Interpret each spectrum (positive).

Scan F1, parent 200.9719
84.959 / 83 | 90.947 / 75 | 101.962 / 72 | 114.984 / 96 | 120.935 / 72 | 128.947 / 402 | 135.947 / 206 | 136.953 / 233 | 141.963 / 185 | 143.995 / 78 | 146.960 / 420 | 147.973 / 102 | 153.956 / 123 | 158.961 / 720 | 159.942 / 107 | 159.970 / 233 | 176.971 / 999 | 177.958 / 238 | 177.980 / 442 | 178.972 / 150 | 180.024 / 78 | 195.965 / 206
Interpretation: Likely inorganic or metal-containing ion. Elutes at 14.8 min.

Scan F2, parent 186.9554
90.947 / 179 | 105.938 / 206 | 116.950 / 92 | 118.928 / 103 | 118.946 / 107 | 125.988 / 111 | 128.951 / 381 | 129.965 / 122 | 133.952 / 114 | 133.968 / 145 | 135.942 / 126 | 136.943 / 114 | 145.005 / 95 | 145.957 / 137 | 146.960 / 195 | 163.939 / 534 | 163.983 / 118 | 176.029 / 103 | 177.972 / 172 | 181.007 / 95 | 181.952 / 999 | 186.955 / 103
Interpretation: Likely inorganic or metal-containing ion. This scan alone may not settle the call. Elutes at 14.8 min.

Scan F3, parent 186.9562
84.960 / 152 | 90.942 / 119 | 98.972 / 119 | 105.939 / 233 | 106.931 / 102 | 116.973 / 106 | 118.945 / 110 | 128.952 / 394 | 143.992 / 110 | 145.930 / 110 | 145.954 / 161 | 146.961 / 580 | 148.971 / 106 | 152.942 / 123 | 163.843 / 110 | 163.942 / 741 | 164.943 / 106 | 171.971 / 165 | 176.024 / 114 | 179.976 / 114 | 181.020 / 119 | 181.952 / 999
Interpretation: Likely inorganic or metal-containing ion. This scan alone may not settle the call. Elutes at 14.8 min.

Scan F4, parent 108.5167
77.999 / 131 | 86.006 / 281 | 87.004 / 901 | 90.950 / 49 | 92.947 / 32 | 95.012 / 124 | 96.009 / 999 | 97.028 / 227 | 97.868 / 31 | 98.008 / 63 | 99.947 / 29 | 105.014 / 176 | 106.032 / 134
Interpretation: No confident formula. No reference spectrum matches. Elutes at 14.8 min.

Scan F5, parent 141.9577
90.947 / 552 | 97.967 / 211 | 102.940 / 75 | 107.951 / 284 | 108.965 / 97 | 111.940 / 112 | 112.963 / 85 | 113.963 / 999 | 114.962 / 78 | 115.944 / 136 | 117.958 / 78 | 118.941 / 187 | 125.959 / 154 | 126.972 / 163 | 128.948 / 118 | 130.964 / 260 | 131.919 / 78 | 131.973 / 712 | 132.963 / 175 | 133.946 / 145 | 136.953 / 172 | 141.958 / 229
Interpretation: Likely inorganic or metal-containing ion. This scan alone may not settle the call. Elutes at 14.9 min.

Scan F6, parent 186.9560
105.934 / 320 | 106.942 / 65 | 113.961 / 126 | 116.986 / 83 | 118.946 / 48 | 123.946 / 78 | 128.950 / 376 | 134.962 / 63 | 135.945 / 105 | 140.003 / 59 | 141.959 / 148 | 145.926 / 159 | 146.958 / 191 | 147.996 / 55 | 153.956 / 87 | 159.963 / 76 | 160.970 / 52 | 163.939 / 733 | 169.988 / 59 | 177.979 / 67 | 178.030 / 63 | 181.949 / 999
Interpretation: Likely inorganic or metal-containing ion. Elutes at 14.9 min.

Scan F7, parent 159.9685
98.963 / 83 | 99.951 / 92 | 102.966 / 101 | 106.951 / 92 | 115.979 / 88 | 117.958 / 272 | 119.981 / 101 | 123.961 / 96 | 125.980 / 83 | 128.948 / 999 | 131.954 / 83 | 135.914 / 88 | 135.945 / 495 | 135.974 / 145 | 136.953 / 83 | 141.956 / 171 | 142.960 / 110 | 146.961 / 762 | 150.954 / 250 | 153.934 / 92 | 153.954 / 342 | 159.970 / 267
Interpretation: Likely inorganic or metal-containing ion. This scan alone may not settle the call. Elutes at 14.8 min.

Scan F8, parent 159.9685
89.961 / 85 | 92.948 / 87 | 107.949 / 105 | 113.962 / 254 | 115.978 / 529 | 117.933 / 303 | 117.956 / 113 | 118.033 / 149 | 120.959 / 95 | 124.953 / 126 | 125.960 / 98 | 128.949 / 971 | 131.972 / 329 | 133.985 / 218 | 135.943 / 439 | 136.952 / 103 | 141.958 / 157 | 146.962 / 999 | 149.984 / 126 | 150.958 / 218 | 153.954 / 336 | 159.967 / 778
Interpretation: Likely inorganic or metal-containing ion. Elutes at 14.9 min.

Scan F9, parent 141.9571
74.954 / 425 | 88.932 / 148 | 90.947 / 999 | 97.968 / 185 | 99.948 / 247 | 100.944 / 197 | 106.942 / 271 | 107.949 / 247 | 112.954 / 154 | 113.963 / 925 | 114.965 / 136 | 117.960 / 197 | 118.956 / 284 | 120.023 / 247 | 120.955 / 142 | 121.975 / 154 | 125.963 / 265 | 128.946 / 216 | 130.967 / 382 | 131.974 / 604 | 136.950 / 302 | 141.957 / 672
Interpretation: Likely inorganic or metal-containing ion. Elutes at 14.8 min.

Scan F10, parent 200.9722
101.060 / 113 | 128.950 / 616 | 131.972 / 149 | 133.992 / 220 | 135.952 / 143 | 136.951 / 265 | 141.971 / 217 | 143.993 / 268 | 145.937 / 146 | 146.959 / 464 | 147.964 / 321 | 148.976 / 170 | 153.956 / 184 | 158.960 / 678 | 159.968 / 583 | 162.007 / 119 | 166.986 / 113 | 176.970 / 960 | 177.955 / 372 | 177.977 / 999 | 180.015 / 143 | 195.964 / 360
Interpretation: Likely inorganic or metal-containing ion. Elutes at 14.9 min.

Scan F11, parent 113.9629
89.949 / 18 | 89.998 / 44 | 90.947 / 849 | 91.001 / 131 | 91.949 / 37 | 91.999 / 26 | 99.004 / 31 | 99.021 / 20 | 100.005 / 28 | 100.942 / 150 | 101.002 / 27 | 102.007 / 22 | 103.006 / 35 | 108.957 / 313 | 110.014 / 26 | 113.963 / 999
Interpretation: Likely inorganic or metal-containing ion. Elutes at 14.8 min.

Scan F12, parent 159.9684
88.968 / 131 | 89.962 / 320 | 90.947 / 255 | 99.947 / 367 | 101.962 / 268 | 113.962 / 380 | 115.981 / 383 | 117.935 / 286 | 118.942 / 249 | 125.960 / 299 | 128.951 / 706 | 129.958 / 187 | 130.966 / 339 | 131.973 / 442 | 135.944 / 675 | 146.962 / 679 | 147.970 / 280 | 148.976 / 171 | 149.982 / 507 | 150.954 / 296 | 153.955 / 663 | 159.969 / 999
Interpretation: Likely inorganic or metal-containing ion. This scan alone may not settle the call. Elutes at 14.9 min.

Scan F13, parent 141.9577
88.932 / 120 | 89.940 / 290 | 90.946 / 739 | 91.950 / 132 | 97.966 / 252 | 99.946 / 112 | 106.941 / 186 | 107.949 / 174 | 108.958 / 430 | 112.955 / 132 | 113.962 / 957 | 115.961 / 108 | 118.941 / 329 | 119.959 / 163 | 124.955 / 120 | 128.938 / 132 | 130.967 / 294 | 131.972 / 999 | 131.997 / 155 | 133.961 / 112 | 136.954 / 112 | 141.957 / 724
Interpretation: Likely inorganic or metal-containing ion. Elutes at 14.9 min.

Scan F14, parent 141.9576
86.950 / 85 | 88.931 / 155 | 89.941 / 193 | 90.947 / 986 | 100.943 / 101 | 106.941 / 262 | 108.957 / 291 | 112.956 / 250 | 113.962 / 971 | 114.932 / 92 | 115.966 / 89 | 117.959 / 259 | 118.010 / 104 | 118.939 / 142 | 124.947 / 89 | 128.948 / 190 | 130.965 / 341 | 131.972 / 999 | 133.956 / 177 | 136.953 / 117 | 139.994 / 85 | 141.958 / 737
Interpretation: Likely inorganic or metal-containing ion. Elutes at 14.9 min.

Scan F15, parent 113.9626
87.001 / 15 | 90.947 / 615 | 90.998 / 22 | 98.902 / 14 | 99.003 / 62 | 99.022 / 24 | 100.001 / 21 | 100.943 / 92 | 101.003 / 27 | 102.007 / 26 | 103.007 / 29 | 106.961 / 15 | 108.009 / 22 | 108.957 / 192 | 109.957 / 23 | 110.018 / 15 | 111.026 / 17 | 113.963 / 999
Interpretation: Reads as iron adduct ion (FeC2H4NO+). This scan alone may not settle the call. Elutes at 14.8 min.

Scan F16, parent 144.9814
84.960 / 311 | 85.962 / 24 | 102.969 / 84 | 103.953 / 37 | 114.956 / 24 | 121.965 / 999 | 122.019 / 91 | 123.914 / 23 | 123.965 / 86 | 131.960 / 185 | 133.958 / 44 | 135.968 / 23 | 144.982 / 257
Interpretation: Likely inorganic or metal-containing ion. Elutes at 14.8 min.

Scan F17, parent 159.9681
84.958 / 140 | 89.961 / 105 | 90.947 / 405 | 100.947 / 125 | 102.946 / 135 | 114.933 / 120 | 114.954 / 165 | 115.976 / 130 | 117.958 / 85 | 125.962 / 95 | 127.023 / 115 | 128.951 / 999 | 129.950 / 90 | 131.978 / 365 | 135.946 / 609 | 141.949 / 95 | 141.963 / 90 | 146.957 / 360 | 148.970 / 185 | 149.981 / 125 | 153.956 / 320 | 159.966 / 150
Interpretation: Likely inorganic or metal-containing ion. This scan alone may not settle the call. Elutes at 14.8 min.

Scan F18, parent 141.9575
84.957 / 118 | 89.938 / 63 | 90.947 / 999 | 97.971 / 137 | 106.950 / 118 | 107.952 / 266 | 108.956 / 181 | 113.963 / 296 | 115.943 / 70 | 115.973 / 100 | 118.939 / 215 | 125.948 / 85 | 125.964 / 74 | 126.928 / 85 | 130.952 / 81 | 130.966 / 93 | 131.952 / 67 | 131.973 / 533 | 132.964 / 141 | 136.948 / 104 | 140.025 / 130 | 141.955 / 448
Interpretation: Likely inorganic or metal-containing ion. Elutes at 14.8 min.

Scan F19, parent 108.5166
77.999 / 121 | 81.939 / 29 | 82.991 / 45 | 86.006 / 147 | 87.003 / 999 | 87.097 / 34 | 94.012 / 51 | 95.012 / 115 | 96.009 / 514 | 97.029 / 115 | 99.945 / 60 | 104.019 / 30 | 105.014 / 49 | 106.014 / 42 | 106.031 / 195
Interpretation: No confident formula. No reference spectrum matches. Elutes at 14.8 min.

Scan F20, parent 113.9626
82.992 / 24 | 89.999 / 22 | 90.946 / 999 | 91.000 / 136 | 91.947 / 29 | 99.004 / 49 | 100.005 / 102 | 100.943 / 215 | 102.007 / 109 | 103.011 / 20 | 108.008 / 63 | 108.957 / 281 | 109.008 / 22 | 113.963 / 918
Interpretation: Reads as iron adduct ion (FeC2H4NO+). This scan alone may not settle the call. Elutes at 14.8 min.

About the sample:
Sample origin: Citrus sinensis
MS platform: maXis 4G
Preparation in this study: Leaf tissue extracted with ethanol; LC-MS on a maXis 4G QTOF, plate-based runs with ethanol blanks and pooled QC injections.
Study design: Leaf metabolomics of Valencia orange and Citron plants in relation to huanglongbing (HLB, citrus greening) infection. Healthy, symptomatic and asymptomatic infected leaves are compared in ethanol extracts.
Material: leaf
Strain: Valencia orange
Extract: ethanol
Dataset: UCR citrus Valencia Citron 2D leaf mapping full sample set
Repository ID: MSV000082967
